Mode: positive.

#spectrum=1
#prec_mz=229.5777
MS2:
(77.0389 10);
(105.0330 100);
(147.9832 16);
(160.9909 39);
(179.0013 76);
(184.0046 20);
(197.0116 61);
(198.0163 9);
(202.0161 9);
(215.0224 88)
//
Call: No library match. No formula scored well. Retention 409 s.

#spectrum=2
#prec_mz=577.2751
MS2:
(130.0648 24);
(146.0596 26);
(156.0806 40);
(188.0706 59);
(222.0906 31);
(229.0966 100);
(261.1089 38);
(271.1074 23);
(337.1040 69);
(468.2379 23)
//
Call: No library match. No formula scored well. By mass alone: 156.0806 C11H10N+, 146.0596 C9H8NO+, 130.0648 C9H8N+. Retention 298 s.

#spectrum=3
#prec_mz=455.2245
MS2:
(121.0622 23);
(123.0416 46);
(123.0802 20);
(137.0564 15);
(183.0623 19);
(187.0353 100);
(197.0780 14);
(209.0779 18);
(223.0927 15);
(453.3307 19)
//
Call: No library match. No formula scored well. By mass alone: 123.0802 C8H11O+. Retention 611 s.

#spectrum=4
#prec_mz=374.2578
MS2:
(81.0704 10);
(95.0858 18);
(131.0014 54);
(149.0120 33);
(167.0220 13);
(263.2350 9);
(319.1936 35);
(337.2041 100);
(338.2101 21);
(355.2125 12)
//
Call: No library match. No formula scored well. By mass alone: 95.0858 C7H11+. Retention 454 s.

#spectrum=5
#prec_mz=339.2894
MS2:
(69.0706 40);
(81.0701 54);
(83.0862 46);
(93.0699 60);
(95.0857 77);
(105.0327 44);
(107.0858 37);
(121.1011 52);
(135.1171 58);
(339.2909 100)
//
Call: C21H39O3+; most likely C21H40O4 as [M+H-H2O]+. No structure assigned. Estimated probability 0.91. Retention 476 s.
Annotated peaks: m/z 69.0706 C5H9+; m/z 81.0701 C6H9+; m/z 83.0862 C6H11+; m/z 93.0699 C7H9+; m/z 95.0857 C7H11+; m/z 105.0327 C7H5O+; m/z 107.0858 C8H11+; m/z 121.1011 C9H13+; m/z 135.1171 C10H15+; m/z 339.2909 C21H39O3+ (precursor)

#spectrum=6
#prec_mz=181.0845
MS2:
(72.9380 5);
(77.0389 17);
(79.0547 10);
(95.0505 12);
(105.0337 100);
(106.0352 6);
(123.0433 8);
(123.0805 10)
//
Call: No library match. No formula scored well. By mass alone: 123.0805 C8H11O+, 77.0389 C6H5+. Retention 231 s.

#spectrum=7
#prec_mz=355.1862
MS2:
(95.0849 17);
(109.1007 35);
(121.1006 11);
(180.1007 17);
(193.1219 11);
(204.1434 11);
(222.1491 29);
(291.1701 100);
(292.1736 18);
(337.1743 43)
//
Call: Tentative composition C17H27N2O6+. Likely class: Carboxylic acids and derivatives. Estimated probability 0.56. Retention 295 s.
Annotated peaks: m/z 95.0849 C7H11+; m/z 109.1007 C8H13+; m/z 121.1006 C9H13+; m/z 193.1219 C12H17O2+; m/z 222.1491 C13H20NO2+; m/z 291.1701 C16H23N2O3+ loss of CH2O2 + H2O

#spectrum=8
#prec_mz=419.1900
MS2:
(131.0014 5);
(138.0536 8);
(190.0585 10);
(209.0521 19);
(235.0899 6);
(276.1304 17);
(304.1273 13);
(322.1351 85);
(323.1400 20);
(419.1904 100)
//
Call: Tentative composition C18H28N4NaO6+. Retention 183 s.

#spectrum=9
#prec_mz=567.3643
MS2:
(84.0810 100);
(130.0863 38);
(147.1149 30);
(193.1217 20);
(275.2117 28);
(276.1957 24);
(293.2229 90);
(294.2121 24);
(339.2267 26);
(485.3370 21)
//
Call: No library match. Candidate ion formulas, none certain: C30H51N2O8+ 0.88. The first would be C30H50N2O8 as [M+H]+. If C30H51N2O8+: fragments: 485.3370 C29H45N2O4+, 339.2267 C18H31N2O4+, 293.2229 C17H29N2O2+, 276.1957 C17H26NO2+, 275.2117 C17H27N2O+, 193.1217 C12H17O2+, 130.0863 C6H12NO2+, 84.0810 C5H10N+. Retention 374 s.

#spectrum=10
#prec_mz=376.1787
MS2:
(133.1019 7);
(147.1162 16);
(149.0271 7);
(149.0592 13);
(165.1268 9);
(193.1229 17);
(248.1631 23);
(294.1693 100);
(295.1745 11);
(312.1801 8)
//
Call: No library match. Candidate ion formulas, none certain: C17H30NO6S+ 0.28. By mass alone: 165.1268 C11H17O+, 147.1162 C11H15+. Retention 269 s.

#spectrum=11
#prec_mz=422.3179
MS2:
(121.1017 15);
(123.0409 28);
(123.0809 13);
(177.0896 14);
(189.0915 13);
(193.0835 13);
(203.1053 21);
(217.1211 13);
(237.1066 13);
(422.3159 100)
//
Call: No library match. No formula scored well. Retention 597 s.

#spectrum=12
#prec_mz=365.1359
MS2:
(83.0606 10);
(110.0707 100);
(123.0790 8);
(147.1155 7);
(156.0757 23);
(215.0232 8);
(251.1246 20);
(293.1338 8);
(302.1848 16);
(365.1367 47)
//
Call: Tentative composition C20H22NaO5+. This ion alone may not settle the call. Estimated probability 0.59. Retention 233 s.

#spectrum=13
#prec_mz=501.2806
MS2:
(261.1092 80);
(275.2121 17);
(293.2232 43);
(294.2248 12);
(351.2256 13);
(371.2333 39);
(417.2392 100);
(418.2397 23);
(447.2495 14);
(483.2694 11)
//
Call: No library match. No formula scored well. Precursor loses H2O to 483.2694, 3 H2O to 447.2495. Retention 267 s.

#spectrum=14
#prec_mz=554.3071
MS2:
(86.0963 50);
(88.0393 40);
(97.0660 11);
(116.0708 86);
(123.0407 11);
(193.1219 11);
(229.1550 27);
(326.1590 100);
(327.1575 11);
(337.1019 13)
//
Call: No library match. No formula scored well. By mass alone: 116.0708 C5H10NO2+, 88.0393 C3H6NO2+, 86.0963 C5H12N+. Retention 315 s.

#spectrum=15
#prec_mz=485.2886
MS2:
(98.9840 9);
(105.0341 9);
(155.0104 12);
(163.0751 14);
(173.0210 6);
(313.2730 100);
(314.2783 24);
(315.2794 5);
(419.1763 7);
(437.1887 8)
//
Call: Likely the lipid LPG 16:0 (C22H45O9P, [M+H]+). Estimated probability 0.89. Retention 408 s.
Annotated peaks: m/z 98.9840 H4O4P+; m/z 105.0341 C7H5O+; m/z 155.0104 C3H8O5P+; m/z 163.0751 C10H11O2+; m/z 173.0210 C3H10O6P+; m/z 313.2730 C19H37O3+

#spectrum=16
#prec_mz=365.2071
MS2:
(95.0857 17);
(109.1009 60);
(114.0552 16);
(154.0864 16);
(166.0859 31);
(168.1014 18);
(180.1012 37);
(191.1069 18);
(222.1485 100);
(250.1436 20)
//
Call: C19H29N2O5+; most likely C19H28N2O5 as [M+H]+. No structure assigned. Estimated probability 0.74. Retention 322 s.
Annotated peaks: m/z 95.0857 C7H11+; m/z 109.1009 C8H13+; m/z 114.0552 C5H8NO2+; m/z 154.0864 C8H12NO2+; m/z 166.0859 C9H12NO2+; m/z 168.1014 C9H14NO2+; m/z 180.1012 C10H14NO2+; m/z 191.1069 C12H15O2+; m/z 222.1485 C13H20NO2+; m/z 250.1436 C14H20NO3+

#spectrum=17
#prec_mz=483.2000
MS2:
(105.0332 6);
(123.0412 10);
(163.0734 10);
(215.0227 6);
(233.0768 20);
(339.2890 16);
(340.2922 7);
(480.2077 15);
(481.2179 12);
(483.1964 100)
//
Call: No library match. No formula scored well. Retention 396 s.

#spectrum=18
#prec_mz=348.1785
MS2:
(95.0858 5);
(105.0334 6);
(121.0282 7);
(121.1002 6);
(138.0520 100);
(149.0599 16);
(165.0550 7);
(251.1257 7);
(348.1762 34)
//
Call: C17H27NNaO5+; most likely C17H27NO5 as [M+Na]+. No structure assigned. Likely class: Carboxylic acids and derivatives. This ion alone may not settle the call. Estimated probability 0.87. Retention 306 s.
Annotated peaks: m/z 95.0858 C7H11+; m/z 105.0334 C7H5O+; m/z 121.0282 C7H5O2+; m/z 121.1002 C9H13+; m/z 138.0520 C5H9NNaO2+; m/z 149.0599 C9H9O2+; m/z 165.0550 C9H9O3+; m/z 251.1257 C12H20NaO4+ loss of C5H7NO; m/z 348.1762 C17H27NNaO5+ (precursor)

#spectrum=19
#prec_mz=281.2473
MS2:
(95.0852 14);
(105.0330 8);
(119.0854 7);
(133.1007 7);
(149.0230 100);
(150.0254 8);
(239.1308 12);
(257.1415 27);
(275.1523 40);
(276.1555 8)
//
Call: Composition C18H33O2+; not identified further. A better scan would help confirm this. Much of the strong signal is not assigned to this ion. Retention 412 s.

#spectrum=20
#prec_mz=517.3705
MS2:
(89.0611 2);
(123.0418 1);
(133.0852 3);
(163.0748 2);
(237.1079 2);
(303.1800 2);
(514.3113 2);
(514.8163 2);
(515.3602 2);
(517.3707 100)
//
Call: Tentatively Dodecylheptaglycol, CCCCCCCCCCCCOCCOCCOCCOCCOCCOCCOCCO or a related isomer (C26H54O8, [M+Na]+). Retention 424 s.

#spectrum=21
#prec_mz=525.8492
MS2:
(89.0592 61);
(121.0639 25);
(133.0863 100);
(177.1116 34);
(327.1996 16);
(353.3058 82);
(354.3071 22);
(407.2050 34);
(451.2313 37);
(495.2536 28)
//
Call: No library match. No formula scored well. By mass alone: 133.0863 C6H13O3+, 89.0592 C4H9O2+. Retention 445 s.

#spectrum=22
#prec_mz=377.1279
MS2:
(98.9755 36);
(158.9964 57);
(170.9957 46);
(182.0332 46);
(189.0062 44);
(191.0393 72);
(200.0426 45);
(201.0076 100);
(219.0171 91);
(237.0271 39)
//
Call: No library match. No formula scored well. Retention 251 s.

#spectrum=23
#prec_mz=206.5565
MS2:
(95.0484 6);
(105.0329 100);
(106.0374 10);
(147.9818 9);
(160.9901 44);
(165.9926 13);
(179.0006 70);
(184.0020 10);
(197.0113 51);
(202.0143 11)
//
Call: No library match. No formula scored well. Retention 362 s.

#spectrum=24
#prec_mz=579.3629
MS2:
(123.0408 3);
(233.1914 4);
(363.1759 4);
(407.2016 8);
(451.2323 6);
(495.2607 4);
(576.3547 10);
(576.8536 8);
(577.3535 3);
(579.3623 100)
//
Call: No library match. No formula scored well. Retention 453 s.

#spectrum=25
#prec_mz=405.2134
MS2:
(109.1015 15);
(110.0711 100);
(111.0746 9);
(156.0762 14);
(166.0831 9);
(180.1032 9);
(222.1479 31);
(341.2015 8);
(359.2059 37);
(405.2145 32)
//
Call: C20H29N4O5+; most likely C20H28N4O5 as [M+H]+. No structure assigned. Estimated probability 0.85. Retention 262 s.
Annotated peaks: m/z 109.1015 C8H13+; m/z 110.0711 C5H8N3+; m/z 156.0762 C6H10N3O2+; m/z 222.1479 C13H20NO2+; m/z 405.2145 C20H29N4O5+ (precursor)

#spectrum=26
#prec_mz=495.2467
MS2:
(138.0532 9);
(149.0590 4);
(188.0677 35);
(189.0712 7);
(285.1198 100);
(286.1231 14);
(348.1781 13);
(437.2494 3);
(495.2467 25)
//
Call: C26H36N2NaO6+; most likely C26H36N2O6 as [M+Na]+. No structure assigned. This ion alone may not settle the call. Estimated probability 0.80. Retention 348 s.
Annotated peaks: m/z 138.0532 C5H9NNaO2+; m/z 188.0677 C9H11NNaO2+; m/z 285.1198 C14H18N2NaO3+; m/z 348.1781 C17H27NNaO5+

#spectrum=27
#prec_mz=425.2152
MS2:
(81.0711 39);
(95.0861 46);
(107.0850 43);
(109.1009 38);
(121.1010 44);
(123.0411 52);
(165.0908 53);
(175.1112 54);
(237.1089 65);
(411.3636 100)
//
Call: Tentative composition C20H34NaO8+. This spectrum alone may not be enough to confirm it. Estimated probability 0.61. Retention 560 s.
Annotated peaks: m/z 95.0861 C7H11+; m/z 107.0850 C8H11+; m/z 109.1009 C8H13+; m/z 121.1010 C9H13+; m/z 123.0411 C5H8NaO2+; m/z 165.0908 C10H13O2+; m/z 175.1112 C12H15O+; m/z 237.1089 C11H18NaO4+

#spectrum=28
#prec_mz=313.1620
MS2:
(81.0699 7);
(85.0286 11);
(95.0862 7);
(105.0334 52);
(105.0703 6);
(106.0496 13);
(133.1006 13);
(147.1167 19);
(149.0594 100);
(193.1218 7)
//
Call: Tentative composition C14H26NaO6+. This spectrum alone may not be enough to confirm it. Estimated probability 0.71. Retention 271 s.
Annotated peaks: m/z 81.0699 C6H9+; m/z 85.0286 C4H5O2+; m/z 95.0862 C7H11+; m/z 105.0334 C7H5O+; m/z 105.0703 C8H9+; m/z 133.1006 C10H13+; m/z 147.1167 C11H15+; m/z 149.0594 C9H9O2+; m/z 193.1218 C12H17O2+

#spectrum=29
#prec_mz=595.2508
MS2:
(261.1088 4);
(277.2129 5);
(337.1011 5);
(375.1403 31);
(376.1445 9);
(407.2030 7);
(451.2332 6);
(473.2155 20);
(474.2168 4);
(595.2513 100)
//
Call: Tentative composition C31H40NaO10+. Estimated probability 0.52. Retention 452 s.
Annotated peaks: m/z 261.1088 C13H18NaO4+; m/z 277.2129 C16H30NaO2+; m/z 375.1403 C18H24NaO7+; m/z 407.2030 C20H32NaO7+; m/z 451.2332 C24H35O8+; m/z 595.2513 C31H40NaO10+ (precursor)

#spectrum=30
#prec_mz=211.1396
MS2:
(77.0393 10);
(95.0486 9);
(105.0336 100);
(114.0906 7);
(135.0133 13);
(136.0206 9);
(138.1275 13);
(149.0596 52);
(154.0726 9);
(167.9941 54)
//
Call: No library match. No formula scored well. By mass alone: 138.1275 C9H16N+. Retention 258 s.

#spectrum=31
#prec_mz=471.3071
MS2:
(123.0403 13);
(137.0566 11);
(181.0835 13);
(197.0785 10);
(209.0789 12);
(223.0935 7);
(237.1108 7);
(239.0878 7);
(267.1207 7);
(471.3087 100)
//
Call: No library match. No formula scored well. Retention 569 s.

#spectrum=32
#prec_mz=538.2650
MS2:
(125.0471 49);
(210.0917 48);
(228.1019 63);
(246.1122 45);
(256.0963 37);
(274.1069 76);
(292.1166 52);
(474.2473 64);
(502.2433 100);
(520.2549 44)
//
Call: C27H40NO10+; most likely C27H39NO10 as [M+H]+. No structure assigned. Estimated probability 0.77. Retention 293 s.
Annotated peaks: m/z 125.0471 C6H7NO2+•; m/z 210.0917 C14H12NO+; m/z 228.1019 C14H14NO2+; m/z 246.1122 C14H16NO3+; m/z 256.0963 C15H14NO3+; m/z 274.1069 C15H16NO4+; m/z 474.2473 C26H36NO7+ loss of CH2O2 + H2O; m/z 502.2433 C27H36NO8+ loss of 2 H2O; m/z 520.2549 C27H38NO9+ loss of H2O

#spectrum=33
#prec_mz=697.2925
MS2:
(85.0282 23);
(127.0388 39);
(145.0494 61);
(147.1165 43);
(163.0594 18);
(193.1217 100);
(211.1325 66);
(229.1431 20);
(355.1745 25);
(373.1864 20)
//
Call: Tentative composition C30H49O18+. Estimated probability 0.50. Retention 254 s.
Annotated peaks: m/z 85.0282 C4H5O2+; m/z 127.0388 C6H7O3+; m/z 145.0494 C6H9O4+; m/z 147.1165 C11H15+; m/z 163.0594 C6H11O5+; m/z 193.1217 C12H17O2+; m/z 211.1325 C12H19O3+; m/z 229.1431 C12H21O4+; m/z 355.1745 C18H27O7+; m/z 373.1864 C18H29O8+

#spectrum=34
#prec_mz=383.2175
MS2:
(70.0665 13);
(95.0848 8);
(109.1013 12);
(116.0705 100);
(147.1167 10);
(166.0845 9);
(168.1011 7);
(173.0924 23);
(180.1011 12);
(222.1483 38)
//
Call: C19H31N2O6+; most likely C19H30N2O6 as [M+H]+. No structure assigned. Likely class: Carboxylic acids and derivatives. Estimated probability 0.88. Retention 285 s.
Annotated peaks: m/z 95.0848 C7H11+; m/z 109.1013 C8H13+; m/z 116.0705 C5H10NO2+; m/z 147.1167 C11H15+; m/z 168.1011 C9H14NO2+; m/z 173.0924 C7H13N2O3+; m/z 180.1011 C10H14NO2+; m/z 222.1483 C13H20NO2+

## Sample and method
Source: Homo sapiens
MS platform: maXis
Study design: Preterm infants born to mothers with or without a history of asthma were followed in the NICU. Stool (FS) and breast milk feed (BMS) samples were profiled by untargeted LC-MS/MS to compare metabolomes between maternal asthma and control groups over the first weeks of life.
This injection: material: infant stool; method: C18 RP-UHPLC, positive mode, Bruker maXis; clinical group: preterm infant
Dataset: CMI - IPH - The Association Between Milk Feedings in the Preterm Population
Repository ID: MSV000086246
